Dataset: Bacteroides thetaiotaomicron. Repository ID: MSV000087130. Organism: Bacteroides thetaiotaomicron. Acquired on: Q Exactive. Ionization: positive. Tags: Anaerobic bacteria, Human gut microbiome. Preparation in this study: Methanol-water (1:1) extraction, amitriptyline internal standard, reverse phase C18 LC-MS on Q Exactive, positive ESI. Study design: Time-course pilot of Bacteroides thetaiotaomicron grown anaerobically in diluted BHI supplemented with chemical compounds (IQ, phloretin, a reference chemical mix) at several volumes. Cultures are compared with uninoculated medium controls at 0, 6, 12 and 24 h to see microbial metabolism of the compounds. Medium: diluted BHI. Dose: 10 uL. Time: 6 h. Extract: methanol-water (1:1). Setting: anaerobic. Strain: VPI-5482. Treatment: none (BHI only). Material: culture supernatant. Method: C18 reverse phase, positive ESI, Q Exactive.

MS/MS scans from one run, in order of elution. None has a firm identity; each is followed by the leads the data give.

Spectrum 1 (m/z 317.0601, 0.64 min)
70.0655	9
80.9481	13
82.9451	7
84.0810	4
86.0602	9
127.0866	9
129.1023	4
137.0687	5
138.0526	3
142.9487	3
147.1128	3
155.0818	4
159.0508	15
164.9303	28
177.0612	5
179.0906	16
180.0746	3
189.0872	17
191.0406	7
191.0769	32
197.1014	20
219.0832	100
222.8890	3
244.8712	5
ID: Mass differences fit H3PO4 to 219.0832. Fragments with one fitting formula: 127.0866 C6H11N2O+, 86.0602 C4H8NO+, 70.0655 C4H8N+.

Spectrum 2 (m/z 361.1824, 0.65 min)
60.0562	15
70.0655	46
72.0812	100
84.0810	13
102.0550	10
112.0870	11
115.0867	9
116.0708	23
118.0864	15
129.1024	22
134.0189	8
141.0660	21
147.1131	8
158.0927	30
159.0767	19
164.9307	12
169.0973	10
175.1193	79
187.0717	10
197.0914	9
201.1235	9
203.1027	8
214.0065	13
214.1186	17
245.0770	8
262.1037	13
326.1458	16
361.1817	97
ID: Mass differences fit H2O + NH3 to 326.1458. Fragments with one fitting formula: 159.0767 C6H11N2O3+, 158.0927 C6H12N3O2+, 147.1131 C6H15N2O2+, 141.0660 C6H9N2O2+, 129.1024 C6H13N2O+, 118.0864 C5H12NO2+, 116.0708 C5H10NO2+, 115.0867 C5H11N2O+, 112.0870 C5H10N3+, 102.0550 C4H8NO2+, 84.0810 C5H10N+, 72.0812 C4H10N+, 70.0655 C4H8N+. Commonly read as 70.0655 (proline immonium), though other structures fit. Tentative formulas, best first: C13H25N6O6+ (score 0.13, explains 92%).

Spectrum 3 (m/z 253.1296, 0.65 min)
70.0655	16	C4H8N+
72.0811	4	C4H10N+
84.0810	13	C5H10N+
86.0966	3
110.0715	100	C5H8N3+
116.0708	11	C5H10NO2+
129.1022	5	C6H13N2O+
140.0683	18
156.0269	4
156.0771	24	C6H10N3O2+ (loss of C5H7NO)
175.1194	5
235.1194	55	C11H15N4O2+ (loss of H2O)
236.0863	3
253.1301	10	C11H17N4O3+ (precursor)
ID: [M+H]+ of C11H16N4O3; a weak lead is Histidylproline, NC(Cc1c[nH]cn1)C(=O)N1CCCC1C(=O)O or something close to it. Likely class: Carboxylic acids and derivatives. (p = 0.52).
Possible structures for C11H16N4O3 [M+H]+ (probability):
- 52% Histidylproline, NC(Cc1c[nH]cn1)C(=O)N1CCCC1C(=O)O
- 3% Pro-His, O=C(O)C(Cc1cnc[nH]1)NC(=O)C1CCCN1
- 45% something else

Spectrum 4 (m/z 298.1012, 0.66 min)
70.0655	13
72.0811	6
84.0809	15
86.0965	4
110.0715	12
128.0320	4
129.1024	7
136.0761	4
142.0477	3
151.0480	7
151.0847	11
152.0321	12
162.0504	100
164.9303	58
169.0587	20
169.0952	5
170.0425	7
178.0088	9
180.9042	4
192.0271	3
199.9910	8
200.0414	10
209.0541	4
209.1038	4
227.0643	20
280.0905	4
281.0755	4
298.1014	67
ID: Mass differences fit C5H7NO3 to 169.0587. Fragments with one fitting formula: 129.1024 C6H13N2O+, 110.0715 C5H8N3+, 84.0809 C5H10N+, 72.0811 C4H10N+, 70.0655 C4H8N+.

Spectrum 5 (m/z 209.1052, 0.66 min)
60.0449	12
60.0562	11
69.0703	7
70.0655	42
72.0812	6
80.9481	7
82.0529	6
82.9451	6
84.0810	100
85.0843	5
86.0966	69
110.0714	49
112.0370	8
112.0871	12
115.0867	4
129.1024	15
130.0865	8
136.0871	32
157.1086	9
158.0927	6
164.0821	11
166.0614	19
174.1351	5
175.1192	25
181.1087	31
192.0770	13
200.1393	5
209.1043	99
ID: Fragments with one fitting formula: 174.1351 C6H16N5O+, 136.0871 C7H10N3+, 130.0865 C6H12NO2+, 129.1024 C6H13N2O+, 112.0871 C5H10N3+, 110.0714 C5H8N3+, 86.0966 C5H12N+, 84.0810 C5H10N+, 72.0812 C4H10N+, 70.0655 C4H8N+, 69.0703 C5H9+, 60.0449 C2H6NO+. Commonly read as 110.0714 (histidine immonium), 86.0966 (leucine or isoleucine immonium), 84.0810 (lysine or pipecolate immonium), though other structures fit.

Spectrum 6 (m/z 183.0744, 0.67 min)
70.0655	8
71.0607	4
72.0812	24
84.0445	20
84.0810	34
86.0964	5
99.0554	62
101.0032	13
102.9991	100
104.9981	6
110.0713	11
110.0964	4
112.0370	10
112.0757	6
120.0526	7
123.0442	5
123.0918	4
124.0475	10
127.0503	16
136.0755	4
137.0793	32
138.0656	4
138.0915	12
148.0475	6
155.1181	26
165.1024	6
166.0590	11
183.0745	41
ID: Ion formula C6H12N2NaO3+; adduct and structure open. Another ion of the same compound would help confirm this.

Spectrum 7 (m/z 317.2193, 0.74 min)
70.0656	10	C4H8N+
72.0812	6	C4H10N+
84.0810	32	C5H10N+
86.0602	4
86.0966	13	C5H12N+
127.0869	7	C6H11N2O+
129.1024	100	C6H13N2O+
130.0501	7	C5H8NO3+
130.0870	3
132.1025	3
141.1022	5	C7H13N2O+
143.1181	9	C7H15N2O+
147.0767	14	C5H11N2O3+
147.1125	4	C6H15N2O2+
169.0971	4
186.1241	20	C8H16N3O2+
189.0872	7	C7H13N2O4+
204.1349	5	C8H18N3O3+
317.2188	20	C14H29N4O4+ (precursor)
ID: Likely formula C14H28N4O4 ([M+H]+, ion C14H29N4O4+). This scan alone may not settle the call. (p = 0.84)

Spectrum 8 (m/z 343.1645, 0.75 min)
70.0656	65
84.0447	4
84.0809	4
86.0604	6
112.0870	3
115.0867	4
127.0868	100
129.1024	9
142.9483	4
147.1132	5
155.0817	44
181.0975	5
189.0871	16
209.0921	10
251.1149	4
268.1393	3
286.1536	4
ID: Fragments with one fitting formula: 155.0817 C7H11N2O2+, 147.1132 C6H15N2O2+, 129.1024 C6H13N2O+, 127.0868 C6H11N2O+, 86.0604 C4H8NO+, 70.0656 C4H8N+. Commonly read as 70.0656 (proline immonium), though other structures fit.

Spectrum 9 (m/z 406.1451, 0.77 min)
56.0498	3
70.0657	5	C4H8N+
72.0810	4
84.0446	94	C4H6NO+
84.0812	5	C5H10N+
102.0551	55	C4H8NO2+
110.0717	4
129.0658	10	C5H9N2O2+
129.1022	5	C6H13N2O+
130.0500	49	C5H8NO3+
147.0758	3
148.0606	100	C5H10NO4+
156.0767	4	C6H10N3O2+
167.0817	15	C8H11N2O2+
195.0766	27	C9H11N2O3+
213.0871	19	C9H13N2O4+
227.1018	4
231.0985	15	C9H15N2O5+
241.0821	46	C10H13N2O5+
259.0928	18	C10H15N2O6+
267.8842	12
290.1218	8
308.1335	16	C12H22NO8+ (loss of C3H2N2O2)
322.1402	10
327.8880	13
ID: [M+H]+ of C15H23N3O10; a weak lead is H-Glu-Glu-Glu-OH, NC(CCC(=O)O)C(=O)NC(CCC(=O)O)C(=O)NC(CCC(=O)O)C(=O)O or something close to it. (p = 0.69).
Possible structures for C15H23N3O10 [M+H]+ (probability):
- 69% H-Glu-Glu-Glu-OH, NC(CCC(=O)O)C(=O)NC(CCC(=O)O)C(=O)NC(CCC(=O)O)C(=O)O
- 31% something else

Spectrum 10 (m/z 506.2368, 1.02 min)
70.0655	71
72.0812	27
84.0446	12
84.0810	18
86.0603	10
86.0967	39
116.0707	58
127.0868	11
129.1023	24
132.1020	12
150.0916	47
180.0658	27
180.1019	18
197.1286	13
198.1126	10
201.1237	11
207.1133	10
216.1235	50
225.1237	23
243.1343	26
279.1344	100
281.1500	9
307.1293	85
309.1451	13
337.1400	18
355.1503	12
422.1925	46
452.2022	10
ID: Fragments with one fitting formula: 150.0916 C9H12NO+, 132.1020 C6H14NO2+, 129.1023 C6H13N2O+, 127.0868 C6H11N2O+, 116.0707 C5H10NO2+, 86.0967 C5H12N+, 86.0603 C4H8NO+, 84.0810 C5H10N+, 84.0446 C4H6NO+, 72.0812 C4H10N+, 70.0655 C4H8N+. Commonly read as 86.0967 (leucine or isoleucine immonium), 84.0810 (lysine or pipecolate immonium), 70.0655 (proline immonium), though other structures fit.

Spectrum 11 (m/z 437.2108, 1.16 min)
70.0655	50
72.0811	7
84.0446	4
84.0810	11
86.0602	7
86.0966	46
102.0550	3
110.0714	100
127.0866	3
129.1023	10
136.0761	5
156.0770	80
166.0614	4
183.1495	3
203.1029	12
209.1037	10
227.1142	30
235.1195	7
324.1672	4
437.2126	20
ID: Fragments with one fitting formula: 156.0770 C6H10N3O2+, 129.1023 C6H13N2O+, 110.0714 C5H8N3+, 86.0966 C5H12N+, 86.0602 C4H8NO+, 84.0810 C5H10N+, 72.0811 C4H10N+, 70.0655 C4H8N+. Commonly read as 110.0714 (histidine immonium), 86.0966 (leucine or isoleucine immonium), 70.0655 (proline immonium), though other structures fit.

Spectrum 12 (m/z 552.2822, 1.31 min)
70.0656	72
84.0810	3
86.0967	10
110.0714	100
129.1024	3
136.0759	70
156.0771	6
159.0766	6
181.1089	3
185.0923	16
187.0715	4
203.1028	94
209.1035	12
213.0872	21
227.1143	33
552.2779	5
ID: Fragments with one fitting formula: 159.0766 C6H11N2O3+, 156.0771 C6H10N3O2+, 136.0759 C8H10NO+, 110.0714 C5H8N3+, 86.0967 C5H12N+, 70.0656 C4H8N+. Commonly read as 136.0759 (tyrosine immonium), 110.0714 (histidine immonium), 70.0656 (proline immonium), though other structures fit. Tentative formulas, best first: C29H38N5O6+ (score 0.20, explains 98%).

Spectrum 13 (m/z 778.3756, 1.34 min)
70.0656	100	C4H8N+
86.0603	16	C4H8NO+
114.0550	6	C5H8NO2+
127.0868	98	C6H11N2O+
139.0867	6	C7H11N2O+
142.0498	5	C6H8NO3+
143.0819	5	C6H11N2O2+
155.0817	41	C7H11N2O2+
167.0821	3
171.0767	21	C7H11N2O3+
187.1080	24	C8H15N2O3+
211.1083	6	C10H15N2O3+
228.0985	4
244.1306	4
250.1189	8	C12H16N3O3+
268.1297	10	C12H18N3O4+
325.1511	9	C14H21N4O5+
357.1770	6
454.2301	9
ID: Likely formula C34H51N9O12 ([M+H]+, ion C34H52N9O12+). Likely class: Polypeptides. (p = 0.89).
Possible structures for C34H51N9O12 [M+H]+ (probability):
- 18% CC(NC(=O)C1CCCN1C(=O)CNC(=O)C1CC(O)CN1C(=O)C1CCCN1C(=O)CNC(=O)C1CC(O)CN1C(=O)C1CCCN1C(=O)CN)C(=O)O (in silico)
- 82% something else

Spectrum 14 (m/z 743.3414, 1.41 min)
70.0655	29	C4H8N+
84.0446	12	C4H6NO+
84.0810	40	C5H10N+
86.0966	3
129.0661	10	C5H9N2O2+
129.1024	100	C6H13N2O+
150.0586	8	C5H12NO2S+
181.0968	4
195.1131	11
205.0981	4
209.0922	3
240.0979	4	C10H14N3O4+
240.1347	9	C11H18N3O3+
247.1117	13
479.2249	3
497.2333	5
ID: Likely formula C31H50N8O11S ([M+H]+, ion C31H51N8O11S+). Likely class: Polypeptides. (p = 0.86).
Possible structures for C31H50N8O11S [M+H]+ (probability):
- 17% CSCCC(NC(=O)C1CCCN1C(=O)C(CCC(=O)O)NC(=O)C(CCCCN)NC(=O)C(CCC(N)=O)NC(=O)C1CCC(=O)N1)C(=O)O (in silico)
- 83% something else

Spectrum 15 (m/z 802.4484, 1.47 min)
70.0655	43	C4H8N+
84.0810	60	C5H10N+
101.1075	4
129.1024	13	C6H13N2O+
130.0501	7	C5H8NO3+
136.0760	5	C8H10NO+
147.0766	34	C5H11N2O3+
155.1179	3
181.1337	7	C10H17N2O+
182.1290	4	C9H16N3O+
183.1496	7	C10H19N2O+
227.1030	8	C10H15N2O4+
233.1288	12	C13H17N2O2+
244.1296	100	C10H18N3O4+
261.1237	7	C14H17N2O3+
264.1712	3
281.1977	8	C14H25N4O2+
299.2082	4
ID: Likely CC(NC(=O)C(N)CCCCN)C(=O)NC(C(=O)N1CCCC1C(=O)NC(Cc1ccc(O)cc1)C(=O)N1CCCC1C(=O)NC(CCC(N)=O)C(=O)O)C(C)C or a close isomer (C38H59N9O10, [M+H]+). Likely class: Carboxylic acids and derivatives. (p = 0.71).
Possible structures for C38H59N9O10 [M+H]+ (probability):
- 71% CC(NC(=O)C(N)CCCCN)C(=O)NC(C(=O)N1CCCC1C(=O)NC(Cc1ccc(O)cc1)C(=O)N1CCCC1C(=O)NC(CCC(N)=O)C(=O)O)C(C)C
- 29% something else
